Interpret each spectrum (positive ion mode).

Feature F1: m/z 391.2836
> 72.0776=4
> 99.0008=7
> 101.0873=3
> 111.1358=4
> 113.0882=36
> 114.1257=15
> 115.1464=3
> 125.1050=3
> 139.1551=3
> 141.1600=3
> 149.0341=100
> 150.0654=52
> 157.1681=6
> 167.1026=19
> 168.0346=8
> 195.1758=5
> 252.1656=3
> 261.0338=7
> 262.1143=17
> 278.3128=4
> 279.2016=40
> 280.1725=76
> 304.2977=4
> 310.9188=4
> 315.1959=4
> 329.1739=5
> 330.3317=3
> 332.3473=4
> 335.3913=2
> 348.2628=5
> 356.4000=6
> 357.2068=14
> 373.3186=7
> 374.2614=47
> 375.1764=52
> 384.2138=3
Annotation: Tentative composition C24H39O4+. This scan alone may not settle the call. Some main peaks are unassigned, so the spectrum may be mixed. RT 1345 s.

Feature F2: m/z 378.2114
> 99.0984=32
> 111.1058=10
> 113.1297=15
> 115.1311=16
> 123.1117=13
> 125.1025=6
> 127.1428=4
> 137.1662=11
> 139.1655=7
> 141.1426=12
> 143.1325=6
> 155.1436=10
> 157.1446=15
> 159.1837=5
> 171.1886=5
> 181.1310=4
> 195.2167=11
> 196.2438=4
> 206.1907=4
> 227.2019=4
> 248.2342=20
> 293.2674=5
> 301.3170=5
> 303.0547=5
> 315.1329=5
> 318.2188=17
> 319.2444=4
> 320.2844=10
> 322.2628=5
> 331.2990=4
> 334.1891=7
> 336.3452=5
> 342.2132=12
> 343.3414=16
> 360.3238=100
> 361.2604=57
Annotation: Tentative composition C17H32NO8+. This scan alone may not settle the call. RT 1351 s.

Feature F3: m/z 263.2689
> 95.0851=1
> 121.1008=1
> 123.0807=1
> 123.1167=1
> 132.1382=100 "C7H18NO+ (loss of C7H17NO)"
> 137.0962=1
> 146.1539=2
> 217.1590=1
> 245.1160=1
> 245.1527=2
> 245.2254=2
Annotation: Tentative composition C14H35N2O2+. Estimated probability 0.74. RT 1369 s.

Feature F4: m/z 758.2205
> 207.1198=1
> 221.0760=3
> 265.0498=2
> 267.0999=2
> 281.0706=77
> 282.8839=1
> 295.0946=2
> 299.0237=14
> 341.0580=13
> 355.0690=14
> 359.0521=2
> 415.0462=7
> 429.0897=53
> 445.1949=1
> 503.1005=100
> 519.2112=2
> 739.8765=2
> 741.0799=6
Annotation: Likely siloxane background ion. This scan alone may not settle the call. Estimated probability 0.93. RT 1371 s.

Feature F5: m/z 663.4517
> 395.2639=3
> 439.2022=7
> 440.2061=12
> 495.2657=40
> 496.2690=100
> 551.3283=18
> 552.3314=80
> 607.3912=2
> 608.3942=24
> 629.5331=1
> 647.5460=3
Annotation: [M+H]+ of C42H63O4P, probably Tris(2,4-di-tert-butylphenyl)phosphate, CC(C)(C)c1ccc(OP(=O)(Oc2ccc(C(C)(C)C)cc2C(C)(C)C)Oc2ccc(C(C)(C)C)cc2C(C)(C)C)c(C(C)(C)C)c1. RT 1381 s.

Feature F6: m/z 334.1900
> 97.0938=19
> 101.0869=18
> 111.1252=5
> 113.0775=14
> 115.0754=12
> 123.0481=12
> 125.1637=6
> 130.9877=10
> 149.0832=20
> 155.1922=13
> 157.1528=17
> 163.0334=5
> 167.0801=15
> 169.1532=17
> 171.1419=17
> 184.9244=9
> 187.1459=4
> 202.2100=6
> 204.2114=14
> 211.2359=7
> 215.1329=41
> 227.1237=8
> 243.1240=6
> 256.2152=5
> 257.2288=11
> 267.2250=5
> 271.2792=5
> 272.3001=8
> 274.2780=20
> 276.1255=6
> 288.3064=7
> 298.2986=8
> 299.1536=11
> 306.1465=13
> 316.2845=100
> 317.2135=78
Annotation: Mass differences fit H2O + NH3 to 299.1536. By mass alone: 115.0754 C6H11O2+. RT 1398 s.

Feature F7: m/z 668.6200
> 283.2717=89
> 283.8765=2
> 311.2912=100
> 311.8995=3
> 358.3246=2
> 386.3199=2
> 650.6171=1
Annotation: Tentative composition C41H82NO5+. This scan alone may not settle the call. Some main peaks are unassigned, so the spectrum may be mixed. RT 1414 s.

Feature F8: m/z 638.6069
> 283.2629=100 "C18H35O2+"
> 284.2664=2
> 311.2941=98 "C20H39O2+"
> 312.2973=3
> 638.6074=31 "C40H80NO4+ (precursor)"
Annotation: Tentative composition C40H80NO4+. Estimated probability 0.85. RT 1418 s.

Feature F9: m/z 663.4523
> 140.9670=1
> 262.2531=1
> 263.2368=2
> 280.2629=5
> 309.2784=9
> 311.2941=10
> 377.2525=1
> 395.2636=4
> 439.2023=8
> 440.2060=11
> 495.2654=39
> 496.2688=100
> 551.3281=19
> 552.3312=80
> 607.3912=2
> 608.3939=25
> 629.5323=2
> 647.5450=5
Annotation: [M+H]+ of C42H63O4P, probably Tris(2,4-di-tert-butylphenyl)phosphate, CC(C)(C)c1ccc(OP(=O)(Oc2ccc(C(C)(C)C)cc2C(C)(C)C)Oc2ccc(C(C)(C)C)cc2C(C)(C)C)c(C(C)(C)C)c1. RT 1422 s.

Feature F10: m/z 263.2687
> 109.1005=1
> 121.1008=1
> 123.0803=1
> 132.1382=100 "C7H18NO+ (loss of C7H17NO)"
> 146.1539=2
> 245.1526=2
> 245.2259=1
Annotation: Tentative composition C14H35N2O2+. Estimated probability 0.74. RT 1425 s.

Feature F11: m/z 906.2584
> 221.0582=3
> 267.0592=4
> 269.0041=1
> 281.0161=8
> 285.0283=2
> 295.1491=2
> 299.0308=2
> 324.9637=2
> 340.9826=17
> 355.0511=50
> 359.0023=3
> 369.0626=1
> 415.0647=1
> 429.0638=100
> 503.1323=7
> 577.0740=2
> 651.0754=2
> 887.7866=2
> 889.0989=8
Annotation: Likely siloxane background ion. This scan alone may not settle the call. Estimated probability 0.93. RT 1455 s.

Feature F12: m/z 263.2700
> 132.1381=100 "C7H18NO+ (loss of C7H17NO)"
> 146.1536=2
> 245.1523=1
> 245.2268=1
Annotation: Tentative composition C14H35N2O2+. Estimated probability 0.74. RT 1467 s.

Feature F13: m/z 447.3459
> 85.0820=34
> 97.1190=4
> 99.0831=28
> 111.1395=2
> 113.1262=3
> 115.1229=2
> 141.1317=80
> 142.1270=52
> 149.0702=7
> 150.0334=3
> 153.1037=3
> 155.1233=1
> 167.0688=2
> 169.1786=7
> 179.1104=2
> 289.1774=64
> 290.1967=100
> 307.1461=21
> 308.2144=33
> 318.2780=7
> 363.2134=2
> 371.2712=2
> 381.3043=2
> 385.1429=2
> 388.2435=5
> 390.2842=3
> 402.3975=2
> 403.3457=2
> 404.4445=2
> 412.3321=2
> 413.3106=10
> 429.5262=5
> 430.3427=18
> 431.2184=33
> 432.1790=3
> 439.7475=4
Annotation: Tentative composition C28H47O4+. This scan alone may not settle the call. Some main peaks are unassigned, so the spectrum may be mixed. RT 1469 s.

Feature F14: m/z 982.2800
> 221.1458=6
> 249.0931=5
> 250.0413=3
> 265.2024=3
> 266.9764=8
> 269.0178=7
> 281.1534=71 "C19H21O2+"
> 282.0520=25 "C16H10O5+•"
> 283.1055=26 "C13H17NO6+•"
> 295.1752=9 "C13H27O7+"
> 299.0742=15
> 300.9461=7
> 325.1375=9
> 327.1006=6 "C22H15O3+"
> 341.0261=26
> 342.0941=13 "C15H18O9+•"
> 343.0446=18 "C17H11O8+"
> 355.0822=62
> 356.0845=27
> 357.1595=24
> 359.0660=6
> 360.0439=5
> 361.0765=3
> 415.1674=8
> 417.1793=3
> 429.1198=100 "C25H19NO6+•"
> 430.1099=61 "C18H22O12+•"
> 431.1638=77 "C30H23O3+"
> 503.1570=59 "C28H25NO8+•"
> 504.1295=50 "C27H22NO9+"
> 505.1284=76 "C31H21O7+"
> 726.4644=4
> 852.6647=4
> 924.1607=3
> 964.1108=17
> 965.2625=28
Annotation: Tentative composition C43H52NO25+. This scan alone may not settle the call. Estimated probability 0.74. RT 1487 s.

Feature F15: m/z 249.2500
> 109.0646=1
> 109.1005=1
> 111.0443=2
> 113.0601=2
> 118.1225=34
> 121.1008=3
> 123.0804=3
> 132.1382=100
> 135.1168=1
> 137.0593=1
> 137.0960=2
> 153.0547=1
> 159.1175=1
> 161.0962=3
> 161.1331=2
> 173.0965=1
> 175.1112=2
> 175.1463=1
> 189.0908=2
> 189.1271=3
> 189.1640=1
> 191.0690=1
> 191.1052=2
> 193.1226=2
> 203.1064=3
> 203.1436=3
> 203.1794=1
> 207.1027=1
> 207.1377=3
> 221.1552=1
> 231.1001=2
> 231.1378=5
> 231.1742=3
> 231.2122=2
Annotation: No confident match or formula. RT 1492 s.

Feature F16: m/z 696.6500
> 311.2943=100 "C20H39O2+"
> 312.2976=12
> 678.6771=1
> 696.6495=49 "C43H86NO5+ (precursor)"
Annotation: Tentative composition C43H86NO5+. This scan alone may not settle the call. Estimated probability 0.81. RT 1501 s.
Ranked candidates for C43H86NO5 [M]+: 2-hydroxyethyl-methyl-bis(2-octadecanoyloxyethyl)azanium, CCCCCCCCCCCCCCCCCC(=O)OCC[N+](C)(CCO)CCOC(=O)CCCCCCCCCCCCCCCCC (24%) | none of these (76%)

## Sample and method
MS platform: LTQ Velos ETD
Sample: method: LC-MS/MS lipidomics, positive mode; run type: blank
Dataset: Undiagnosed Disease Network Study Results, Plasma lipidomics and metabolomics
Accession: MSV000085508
